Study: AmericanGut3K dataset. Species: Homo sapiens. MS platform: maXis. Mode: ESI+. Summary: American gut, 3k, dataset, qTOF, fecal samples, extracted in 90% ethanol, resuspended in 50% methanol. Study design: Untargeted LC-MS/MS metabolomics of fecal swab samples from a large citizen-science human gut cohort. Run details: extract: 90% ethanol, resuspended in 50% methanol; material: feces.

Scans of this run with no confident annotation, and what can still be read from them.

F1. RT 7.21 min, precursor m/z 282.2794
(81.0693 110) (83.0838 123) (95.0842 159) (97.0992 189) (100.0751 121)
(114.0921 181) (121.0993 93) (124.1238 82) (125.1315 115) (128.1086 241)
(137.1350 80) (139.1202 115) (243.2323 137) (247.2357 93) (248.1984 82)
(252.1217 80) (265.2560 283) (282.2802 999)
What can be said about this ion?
Ion formula C18H36NO+; adduct and structure open.

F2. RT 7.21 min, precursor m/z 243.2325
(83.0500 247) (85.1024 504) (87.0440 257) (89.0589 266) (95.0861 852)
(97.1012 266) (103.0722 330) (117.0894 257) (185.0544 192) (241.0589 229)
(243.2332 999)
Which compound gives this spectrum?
[M+H]+ of C15H30O2; a weak lead is Pentadecanoic acid, CCCCCCCCCCCCCCC(=O)O or something close to it. Class: Fatty Acyls.
Peak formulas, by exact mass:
- 243.2332 C15H31O2+ (precursor)
- 97.1012 C7H13+
- 95.0861 C7H11+
- 87.0440 C4H7O2+
- 83.0500 C5H7O+
Chance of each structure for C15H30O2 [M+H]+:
- Pentadecanoic acid, CCCCCCCCCCCCCCC(=O)O, p=69%
- Methyl tetradecanoate, CCCCCCCCCCCCCC(=O)OC, p=5%
- not listed, p=26%

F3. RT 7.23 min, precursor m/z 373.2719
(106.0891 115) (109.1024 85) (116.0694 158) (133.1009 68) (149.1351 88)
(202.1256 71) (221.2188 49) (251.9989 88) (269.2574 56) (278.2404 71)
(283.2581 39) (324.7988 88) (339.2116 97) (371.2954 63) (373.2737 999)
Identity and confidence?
Tentative composition C24H37O3+. This scan alone may not settle the call.

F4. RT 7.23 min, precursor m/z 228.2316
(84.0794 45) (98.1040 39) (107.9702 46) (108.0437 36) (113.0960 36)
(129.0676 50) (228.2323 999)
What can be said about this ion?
Ion formula C14H30NO+; adduct and structure open. This scan alone may not settle the call.

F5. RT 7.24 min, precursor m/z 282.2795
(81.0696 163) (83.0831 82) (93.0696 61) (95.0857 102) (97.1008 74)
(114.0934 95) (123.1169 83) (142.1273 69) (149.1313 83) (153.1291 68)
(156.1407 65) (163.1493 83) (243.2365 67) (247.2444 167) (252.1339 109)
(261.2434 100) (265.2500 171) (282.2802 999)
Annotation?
Ion formula C18H36NO+; adduct and structure open.

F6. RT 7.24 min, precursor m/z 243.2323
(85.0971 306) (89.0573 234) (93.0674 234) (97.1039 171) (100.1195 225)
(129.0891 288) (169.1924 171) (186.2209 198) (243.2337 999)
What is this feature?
Tentative composition C15H31O2+.

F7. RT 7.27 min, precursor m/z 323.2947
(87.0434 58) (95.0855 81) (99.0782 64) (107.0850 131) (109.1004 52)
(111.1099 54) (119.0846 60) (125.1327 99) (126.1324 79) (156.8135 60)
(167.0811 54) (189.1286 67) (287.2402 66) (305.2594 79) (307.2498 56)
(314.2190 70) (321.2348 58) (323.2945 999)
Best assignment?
Tentative composition C21H39O2+.

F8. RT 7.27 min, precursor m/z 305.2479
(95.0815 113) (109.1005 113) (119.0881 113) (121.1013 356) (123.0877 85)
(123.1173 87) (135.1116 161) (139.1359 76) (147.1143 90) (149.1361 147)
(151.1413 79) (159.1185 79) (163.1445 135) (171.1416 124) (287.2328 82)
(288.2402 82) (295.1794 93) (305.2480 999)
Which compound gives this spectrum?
Ion formula C20H33O2+; adduct and structure open.

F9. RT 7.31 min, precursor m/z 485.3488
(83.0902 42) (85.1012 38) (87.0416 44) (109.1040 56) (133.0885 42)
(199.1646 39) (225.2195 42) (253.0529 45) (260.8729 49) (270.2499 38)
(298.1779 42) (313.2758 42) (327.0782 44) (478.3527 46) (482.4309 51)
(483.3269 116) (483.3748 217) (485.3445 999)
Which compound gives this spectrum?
Tentative composition C27H49O7+. This scan alone may not settle the call.

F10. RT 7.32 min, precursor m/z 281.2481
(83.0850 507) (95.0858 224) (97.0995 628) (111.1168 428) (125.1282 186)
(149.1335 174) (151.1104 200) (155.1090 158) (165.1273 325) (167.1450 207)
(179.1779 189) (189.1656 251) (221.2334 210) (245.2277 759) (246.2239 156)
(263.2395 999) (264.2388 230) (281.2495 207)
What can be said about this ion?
Ion formula C18H33O2+; adduct and structure open. This scan alone may not settle the call.

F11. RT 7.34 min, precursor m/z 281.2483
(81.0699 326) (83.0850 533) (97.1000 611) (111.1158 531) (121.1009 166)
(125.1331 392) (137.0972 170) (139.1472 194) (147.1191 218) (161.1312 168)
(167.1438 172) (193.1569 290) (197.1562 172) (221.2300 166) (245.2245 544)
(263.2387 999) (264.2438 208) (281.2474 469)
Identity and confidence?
Ion C18H33O2+, likely [M+H]+ of C18H32O2; structure open.
Peak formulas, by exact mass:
- 281.2474 C18H33O2+ (precursor)
- 245.2245 C18H29+
- 139.1472 C10H19+
- 125.1331 C9H17+
- 121.1009 C9H13+
- 111.1158 C8H15+
- 97.1000 C7H13+
- 83.0850 C6H11+
- 81.0699 C6H9+

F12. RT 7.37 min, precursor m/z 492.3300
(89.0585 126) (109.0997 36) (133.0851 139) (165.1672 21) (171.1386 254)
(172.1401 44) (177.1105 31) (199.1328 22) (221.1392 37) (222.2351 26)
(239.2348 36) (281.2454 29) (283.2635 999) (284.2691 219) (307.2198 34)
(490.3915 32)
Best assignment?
Tentative composition C28H46NO6+. This scan alone may not settle the call.
Peak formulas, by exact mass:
- 283.2635 C18H35O2+
- 171.1386 C10H19O2+

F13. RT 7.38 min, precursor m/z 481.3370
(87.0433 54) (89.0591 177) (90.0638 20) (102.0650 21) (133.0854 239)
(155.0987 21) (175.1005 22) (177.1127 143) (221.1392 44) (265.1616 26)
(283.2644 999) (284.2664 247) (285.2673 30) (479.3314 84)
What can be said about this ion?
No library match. No confident formula. By mass alone: 89.0591 C4H9O2+, 87.0433 C4H7O2+. Possible markers: 89.0591 (polyethylene glycol unit).

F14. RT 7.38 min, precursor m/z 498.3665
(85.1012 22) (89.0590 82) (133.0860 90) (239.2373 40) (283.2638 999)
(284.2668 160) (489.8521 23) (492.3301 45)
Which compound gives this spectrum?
Tentative composition C32H49O4+. What was isolated is the M+1 isotope of that ion.

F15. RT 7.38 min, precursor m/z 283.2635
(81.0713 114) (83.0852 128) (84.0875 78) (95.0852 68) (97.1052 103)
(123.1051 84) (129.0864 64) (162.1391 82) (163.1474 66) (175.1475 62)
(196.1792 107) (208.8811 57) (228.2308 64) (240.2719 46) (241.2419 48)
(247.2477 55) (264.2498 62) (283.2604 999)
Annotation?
Ion C18H35O2+, likely [M+H]+ of C18H34O2; structure open.
